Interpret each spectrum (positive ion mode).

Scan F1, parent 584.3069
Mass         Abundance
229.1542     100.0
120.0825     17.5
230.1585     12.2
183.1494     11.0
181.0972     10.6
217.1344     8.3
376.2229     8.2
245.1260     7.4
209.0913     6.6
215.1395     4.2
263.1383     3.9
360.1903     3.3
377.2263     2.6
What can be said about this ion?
Likely formula C30H41N5O7 ([M+H]+, ion C30H42N5O7+). Class: Polypeptides. Confidence 0.90. Retention 351 s.
Annotated peaks: 181.0972: C9H13N2O2+; 183.1494: C10H19N2O+; 209.0913: C10H13N2O3+; 215.1395: C10H19N2O3+; 229.1542: C11H21N2O3+; 376.2229: C20H30N3O4+

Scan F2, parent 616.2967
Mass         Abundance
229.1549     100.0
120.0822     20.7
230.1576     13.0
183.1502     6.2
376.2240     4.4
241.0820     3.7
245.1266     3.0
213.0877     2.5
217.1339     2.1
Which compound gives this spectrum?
Likely formula C30H41N5O9 ([M+H]+, ion C30H42N5O9+). Confidence 0.82. Retention 352 s.
Annotated peaks: 229.1549: C11H21N2O3+
Chance of each structure for C30H41N5O9 [M+H]+: CCC(C)C(NC(=O)C1CCCN1C(=O)C(Cc1ccccc1)NC(=O)C(CCC(=O)O)NC(=O)C1CCC(=O)N1)C(=O)O (in silico) 7%; CC(C)CC(NC(=O)C1CCCN1C(=O)C(Cc1ccccc1)NC(=O)C(CCC(=O)O)NC(=O)C1CCC(=O)N1)C(=O)O (in silico) 4%; none of these 89%

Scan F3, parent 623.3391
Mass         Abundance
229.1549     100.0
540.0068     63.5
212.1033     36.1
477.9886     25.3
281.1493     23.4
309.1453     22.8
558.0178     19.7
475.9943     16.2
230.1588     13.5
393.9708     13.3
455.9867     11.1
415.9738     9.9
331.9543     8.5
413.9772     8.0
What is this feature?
Likely formula C29H46N6O9 ([M+H]+, ion C29H47N6O9+). This ion alone may not settle the call. Confidence 0.75. Retention 356 s.
Annotated peaks: 212.1033: C9H14N3O3+; 229.1549: C11H21N2O3+

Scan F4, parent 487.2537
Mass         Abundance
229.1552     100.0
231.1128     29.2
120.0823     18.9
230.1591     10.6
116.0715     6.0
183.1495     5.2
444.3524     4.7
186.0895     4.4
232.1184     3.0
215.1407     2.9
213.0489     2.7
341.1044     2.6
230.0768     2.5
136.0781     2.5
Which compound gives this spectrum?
Likely formula C25H34N4O6 ([M+H]+, ion C25H35N4O6+). Confidence 0.86. Retention 356 s.
Annotated peaks: 183.1495: C10H19N2O+; 229.1552: C11H21N2O3+; 231.1128: C13H15N2O2+
Chance of each structure for C25H34N4O6 [M+H]+: CC(C)CC(NC(=O)C1CCCN1C(=O)C(Cc1ccccc1)NC(=O)C1CCC(=O)N1)C(=O)O (in silico) 8%; CCC(C)C(NC(=O)C1CCCN1C(=O)C(Cc1ccccc1)NC(=O)C1CCC(=O)N1)C(=O)O (in silico) 8%; none of these 84%

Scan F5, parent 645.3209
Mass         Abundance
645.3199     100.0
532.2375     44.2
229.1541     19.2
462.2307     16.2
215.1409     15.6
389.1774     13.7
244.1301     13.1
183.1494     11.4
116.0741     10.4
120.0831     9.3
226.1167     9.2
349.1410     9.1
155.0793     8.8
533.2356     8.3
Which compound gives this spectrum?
Likely formula C29H46N6O9 ([M+Na]+, ion C29H46N6NaO9+). This scan alone may not settle the call. Confidence 0.80. Retention 358 s.
Annotated peaks: 155.0793: C5H12N2NaO2+; 183.1494: C10H19N2O+; 244.1301: C13H19NNaO2+

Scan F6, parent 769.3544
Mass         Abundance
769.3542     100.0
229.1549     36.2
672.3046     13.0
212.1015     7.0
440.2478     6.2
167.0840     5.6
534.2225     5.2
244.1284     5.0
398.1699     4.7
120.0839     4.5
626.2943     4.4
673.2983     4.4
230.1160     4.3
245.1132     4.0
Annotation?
Tentative composition C39H50N6NaO9+. This ion alone may not settle the call. Confidence 0.72. Retention 359 s.
Annotated peaks: 167.0840: C13H11+; 212.1015: C9H14N3O3+; 230.1160: C14H16NO2+; 769.3542: precursor

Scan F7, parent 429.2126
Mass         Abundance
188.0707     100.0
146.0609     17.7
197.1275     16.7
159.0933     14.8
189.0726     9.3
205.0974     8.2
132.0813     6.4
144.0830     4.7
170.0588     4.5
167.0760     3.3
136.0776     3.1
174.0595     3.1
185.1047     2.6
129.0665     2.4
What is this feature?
Likely formula C22H28N4O5 ([M+H]+, ion C22H29N4O5+). Confidence 0.84. Retention 359 s.
Annotated peaks: 132.0813: C9H10N+; 170.0588: C11H8NO+; 188.0707: C11H10NO2+; 197.1275: C10H17N2O2+; 205.0974: C11H13N2O2+

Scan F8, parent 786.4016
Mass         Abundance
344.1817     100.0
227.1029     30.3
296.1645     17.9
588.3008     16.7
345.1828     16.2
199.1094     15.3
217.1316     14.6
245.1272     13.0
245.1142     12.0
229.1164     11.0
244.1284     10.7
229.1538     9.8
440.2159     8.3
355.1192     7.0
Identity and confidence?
Likely formula C38H55N7O11 ([M+H]+, ion C38H56N7O11+). Confidence 0.79. Retention 360 s.
Annotated peaks: 199.1094: C12H13N3+•; 229.1538: C11H21N2O3+; 245.1142: C11H13N6O+; 245.1272: C14H17N2O2+; 296.1645: C19H22NO2+; 440.2159: C24H30N3O5+; 588.3008: C29H42N5O8+ (loss of C9H14N2O3)

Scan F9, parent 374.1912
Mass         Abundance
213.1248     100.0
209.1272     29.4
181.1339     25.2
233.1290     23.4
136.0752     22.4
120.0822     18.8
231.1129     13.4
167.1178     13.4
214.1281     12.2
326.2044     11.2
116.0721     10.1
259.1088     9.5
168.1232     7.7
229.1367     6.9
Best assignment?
Low-mass fragments fit 168.1232 C7H14N5+, 167.1178 C9H15N2O+. Ranked ion formulas (unconfirmed): C16H28N3O7+ 0.09. Retention 361 s.

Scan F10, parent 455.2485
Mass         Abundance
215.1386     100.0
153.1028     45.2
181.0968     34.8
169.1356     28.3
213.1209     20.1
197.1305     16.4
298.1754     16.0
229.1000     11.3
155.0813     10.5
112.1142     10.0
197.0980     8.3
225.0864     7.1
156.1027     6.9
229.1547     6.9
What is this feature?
Tentative composition C21H35N4O7+. Confidence 0.66. Retention 361 s.
Annotated peaks: 153.1028: C8H13N2O+; 155.0813: C7H11N2O2+; 181.0968: C9H13N2O2+; 197.1305: C15H17+; 215.1386: C10H19N2O3+; 225.0864: C10H13N2O4+; 229.1000: C18H13+; 229.1547: C11H21N2O3+; 298.1754: C14H24N3O4+ (loss of C7H11NO3)

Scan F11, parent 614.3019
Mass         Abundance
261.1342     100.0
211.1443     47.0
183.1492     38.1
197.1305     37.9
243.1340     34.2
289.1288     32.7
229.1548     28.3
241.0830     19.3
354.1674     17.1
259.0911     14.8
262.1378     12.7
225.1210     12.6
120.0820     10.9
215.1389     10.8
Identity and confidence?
Tentative composition C27H44N5O11+. This scan alone may not settle the call. Confidence 0.87. Retention 366 s.
Annotated peaks: 183.1492: C10H19N2O+; 211.1443: C11H19N2O2+; 215.1389: C10H19N2O3+; 229.1548: C11H21N2O3+; 241.0830: C13H11N3O2+•; 243.1340: C11H19N2O4+; 259.0911: C10H15N2O6+; 261.1342: C13H17N4O2+; 354.1674: C18H26O7+•

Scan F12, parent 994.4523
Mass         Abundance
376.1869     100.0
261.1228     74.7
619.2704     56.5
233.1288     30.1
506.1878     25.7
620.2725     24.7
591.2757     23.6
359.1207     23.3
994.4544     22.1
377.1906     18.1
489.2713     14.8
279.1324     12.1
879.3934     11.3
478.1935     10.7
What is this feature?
Tentative composition C47H64N9O15+. Confidence 0.61. Retention 374 s.
Annotated peaks: 233.1288: C13H17N2O2+; 261.1228: C14H17N2O3+; 279.1324: C14H19N2O4+; 994.4544: precursor

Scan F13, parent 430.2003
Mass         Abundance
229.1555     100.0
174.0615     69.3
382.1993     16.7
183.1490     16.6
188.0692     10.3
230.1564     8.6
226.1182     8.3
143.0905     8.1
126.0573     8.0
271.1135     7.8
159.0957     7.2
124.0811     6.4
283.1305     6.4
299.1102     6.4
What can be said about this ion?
Likely formula C19H31N3O6S ([M+H]+, ion C19H32N3O6S+). Class: Carboxylic acids and derivatives. This scan alone may not settle the call. Confidence 0.85. Retention 374 s.
Annotated peaks: 183.1490: C10H19N2O+; 188.0692: C11H10NO2+; 226.1182: C10H16N3O3+; 229.1555: C14H19N3+•; 271.1135: C17H19OS+ (loss of C2H13N3O5)

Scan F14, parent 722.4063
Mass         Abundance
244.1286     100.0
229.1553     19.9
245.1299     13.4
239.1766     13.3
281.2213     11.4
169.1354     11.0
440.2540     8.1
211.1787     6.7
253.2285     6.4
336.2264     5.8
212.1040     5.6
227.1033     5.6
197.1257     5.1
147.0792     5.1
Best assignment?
Likely formula C34H55N7O10 ([M+H]+, ion C34H56N7O10+). Confidence 0.79. Retention 375 s.
Annotated peaks: 147.0792: C10H11O+; 229.1553: C11H21N2O3+; 281.2213: C16H29N2O2+; 336.2264: C18H30N3O3+; 440.2540: C25H34N3O4+

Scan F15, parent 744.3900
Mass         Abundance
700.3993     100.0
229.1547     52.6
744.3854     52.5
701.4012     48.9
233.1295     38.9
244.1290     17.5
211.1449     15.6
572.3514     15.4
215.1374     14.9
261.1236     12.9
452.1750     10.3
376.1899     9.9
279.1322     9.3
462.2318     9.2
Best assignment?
Likely formula C34H55N7O10 ([M+Na]+, ion C34H55N7NaO10+). This ion alone may not settle the call. Confidence 0.75. Retention 376 s.
Annotated peaks: 215.1374: C10H19N2O3+; 700.3993: C33H55N7NaO8+ (loss of CO2); 744.3854: precursor

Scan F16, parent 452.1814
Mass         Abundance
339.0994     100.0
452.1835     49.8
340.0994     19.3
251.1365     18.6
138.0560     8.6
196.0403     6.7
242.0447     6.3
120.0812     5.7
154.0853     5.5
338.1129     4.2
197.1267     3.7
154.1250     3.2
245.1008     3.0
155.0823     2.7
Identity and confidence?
Likely formula C19H31N3O6S ([M+Na]+, ion C19H31N3NaO6S+). Class: Carboxylic acids and derivatives. Confidence 0.90. Retention 377 s.
Annotated peaks: 120.0812: C8H10N+; 154.0853: C8H12NO2+; 196.0403: C7H11NNaO2S+; 251.1365: C11H20N2NaO3+; 338.1129: C13H21N3NaO4S+ (loss of C6H10O2); 452.1835: precursor

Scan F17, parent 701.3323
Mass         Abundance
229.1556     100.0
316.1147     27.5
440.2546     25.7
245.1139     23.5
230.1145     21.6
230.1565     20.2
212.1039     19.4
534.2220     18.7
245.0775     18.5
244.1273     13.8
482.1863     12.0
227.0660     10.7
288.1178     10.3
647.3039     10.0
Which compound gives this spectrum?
Ranked ion formulas (unconfirmed): C37H48F3N4O4S+ 0.37. Retention 378 s.

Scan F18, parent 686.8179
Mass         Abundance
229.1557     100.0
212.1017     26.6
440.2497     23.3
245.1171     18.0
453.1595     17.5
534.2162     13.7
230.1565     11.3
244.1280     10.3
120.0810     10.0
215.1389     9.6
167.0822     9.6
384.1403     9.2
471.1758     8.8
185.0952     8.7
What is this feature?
Low-mass fragments fit 120.0810 C8H10N+. Retention 388 s.

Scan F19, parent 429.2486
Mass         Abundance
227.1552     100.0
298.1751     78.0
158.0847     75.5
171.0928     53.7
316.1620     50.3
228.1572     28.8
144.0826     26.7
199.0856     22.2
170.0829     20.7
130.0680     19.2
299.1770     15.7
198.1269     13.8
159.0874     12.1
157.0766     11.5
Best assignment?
Tentative composition C23H33N4O4+. This scan alone may not settle the call. Retention 388 s.

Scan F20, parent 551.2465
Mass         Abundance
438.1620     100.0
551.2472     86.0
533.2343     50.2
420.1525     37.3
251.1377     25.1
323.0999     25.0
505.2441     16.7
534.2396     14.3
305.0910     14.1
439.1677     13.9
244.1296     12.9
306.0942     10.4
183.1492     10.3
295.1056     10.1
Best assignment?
Precursor loses H2O to 533.2343. Ranked ion formulas (unconfirmed): C30H33F2N4O4+ 0.27; C27H34F3N4O5+ 0.11. Retention 389 s.

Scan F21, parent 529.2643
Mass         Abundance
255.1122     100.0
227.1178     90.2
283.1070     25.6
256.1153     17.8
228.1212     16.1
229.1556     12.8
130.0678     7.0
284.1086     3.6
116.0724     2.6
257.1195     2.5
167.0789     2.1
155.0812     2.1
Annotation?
Tentative composition C27H37N4O7+. This ion alone may not settle the call. Confidence 0.89. Retention 390 s.
Annotated peaks: 227.1178: C14H15N2O+; 229.1556: C14H19N3+•; 255.1122: C15H15N2O2+; 283.1070: C16H15N2O3+

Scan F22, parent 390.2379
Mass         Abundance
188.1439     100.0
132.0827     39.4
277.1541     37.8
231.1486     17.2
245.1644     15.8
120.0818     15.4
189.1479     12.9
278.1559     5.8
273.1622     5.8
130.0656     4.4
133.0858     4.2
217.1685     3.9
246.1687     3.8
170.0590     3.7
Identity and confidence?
Tentative composition C21H32N3O4+. Confidence 0.78. Retention 395 s.
Annotated peaks: 130.0656: C9H8N+; 188.1439: C13H18N+; 231.1486: C14H19N2O+ (loss of C7H13NO3); 245.1644: C15H21N2O+ (loss of C6H11NO3); 277.1541: C15H21N2O3+ (loss of C6H11NO)

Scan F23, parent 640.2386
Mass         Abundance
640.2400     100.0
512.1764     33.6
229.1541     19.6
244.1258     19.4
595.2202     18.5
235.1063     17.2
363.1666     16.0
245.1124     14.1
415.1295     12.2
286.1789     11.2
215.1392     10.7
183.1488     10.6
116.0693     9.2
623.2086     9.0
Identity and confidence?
Low-mass fragments fit 116.0693 C5H10NO2+. Retention 395 s.

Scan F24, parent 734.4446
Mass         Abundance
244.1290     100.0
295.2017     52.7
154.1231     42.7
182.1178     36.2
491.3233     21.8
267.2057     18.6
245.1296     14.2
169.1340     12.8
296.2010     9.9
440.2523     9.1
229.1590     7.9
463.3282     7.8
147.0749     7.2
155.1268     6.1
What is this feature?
Likely formula C36H59N7O9 ([M+H]+, ion C36H60N7O9+). Confidence 0.77. Retention 397 s.
Annotated peaks: 154.1231: C9H16NO+; 169.1340: C9H17N2O+; 182.1178: C10H16NO2+; 229.1590: C16H21O+; 267.2057: C15H27N2O2+; 295.2017: C16H27N2O3+; 296.2010: C20H26NO+; 440.2523: C25H34N3O4+

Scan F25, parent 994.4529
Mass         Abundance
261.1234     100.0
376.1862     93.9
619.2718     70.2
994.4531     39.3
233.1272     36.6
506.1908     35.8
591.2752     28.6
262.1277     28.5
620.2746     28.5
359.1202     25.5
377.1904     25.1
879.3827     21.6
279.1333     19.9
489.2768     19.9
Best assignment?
Tentative composition C47H64N9O15+. Confidence 0.61. Retention 405 s.
Annotated peaks: 233.1272: C13H17N2O2+; 261.1234: C14H17N2O3+; 994.4531: precursor

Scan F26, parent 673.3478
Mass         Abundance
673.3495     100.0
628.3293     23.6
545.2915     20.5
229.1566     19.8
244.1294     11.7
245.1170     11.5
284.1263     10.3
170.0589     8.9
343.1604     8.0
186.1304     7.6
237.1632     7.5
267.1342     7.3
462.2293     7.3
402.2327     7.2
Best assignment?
Likely formula C31H50N6O9 ([M+Na]+, ion C31H50N6NaO9+). This scan alone may not settle the call. Confidence 0.70. Retention 407 s.
Annotated peaks: 170.0589: C11H8NO+; 237.1632: C18H21+; 245.1170: C15H17O3+; 462.2293: C20H33N5NaO6+; 628.3293: C30H47N5NaO8+ (loss of CH3NO); 673.3495: precursor

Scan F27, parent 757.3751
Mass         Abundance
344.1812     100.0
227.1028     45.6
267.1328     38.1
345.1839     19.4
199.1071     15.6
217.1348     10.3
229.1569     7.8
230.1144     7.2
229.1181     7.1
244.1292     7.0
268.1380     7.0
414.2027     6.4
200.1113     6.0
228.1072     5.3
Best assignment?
Tentative composition C37H53N6O11+. Confidence 0.78. Retention 408 s.
Annotated peaks: 199.1071: C9H15N2O3+; 244.1292: C10H18N3O4+; 344.1812: C15H26N3O6+

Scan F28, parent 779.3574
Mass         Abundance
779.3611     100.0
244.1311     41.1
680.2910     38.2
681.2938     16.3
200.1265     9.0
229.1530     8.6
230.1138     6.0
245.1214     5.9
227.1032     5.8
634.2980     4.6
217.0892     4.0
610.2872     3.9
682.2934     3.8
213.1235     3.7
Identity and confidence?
Tentative composition C37H52N6NaO11+. This ion alone may not settle the call. Confidence 0.70. Retention 411 s.
Annotated peaks: 200.1265: C10H18NO3+; 229.1530: C11H21N2O3+; 245.1214: C7H18N4NaO4+; 779.3611: precursor

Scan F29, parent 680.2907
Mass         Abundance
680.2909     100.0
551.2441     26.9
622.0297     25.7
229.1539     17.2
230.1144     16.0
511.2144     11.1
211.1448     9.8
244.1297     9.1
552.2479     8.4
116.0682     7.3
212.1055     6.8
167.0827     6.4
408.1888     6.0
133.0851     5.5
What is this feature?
No annotation. Retention 412 s.

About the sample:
Organism or sample type: Cutibacterium acnes
MS platform: maXis
Preparation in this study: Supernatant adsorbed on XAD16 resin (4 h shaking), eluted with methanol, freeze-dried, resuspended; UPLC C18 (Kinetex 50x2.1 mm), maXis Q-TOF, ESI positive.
Sample metadata: setting: anaerobic culture; strain: KPA171202; medium: BHI liquid medium; treatment: monoculture; material: culture supernatant XAD16 extract; method: C18 reversed phase, ESI positive, maXis Q-TOF
Title: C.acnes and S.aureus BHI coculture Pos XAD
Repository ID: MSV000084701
